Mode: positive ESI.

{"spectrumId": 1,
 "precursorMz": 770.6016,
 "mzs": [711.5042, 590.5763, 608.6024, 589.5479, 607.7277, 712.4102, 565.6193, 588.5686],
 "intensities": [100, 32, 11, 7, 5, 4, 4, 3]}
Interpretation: Composition C42H86NNaO7P+; not identified further. A better scan would help confirm this. Some main peaks are unassigned, so the spectrum may be mixed. Elutes at 58.8 min.

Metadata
Species: Mus musculus
Mass spectrometer: LTQ Orbitrap Velos
Sample: material: brain cortex; extract: MPLEx chloroform/methanol, lipid phase; time: 1 days; method: LC-MS/MS lipidomics, positive mode, C18 150 mm; treatment: wild-type West Nile virus; strain: C57BL/6J
Data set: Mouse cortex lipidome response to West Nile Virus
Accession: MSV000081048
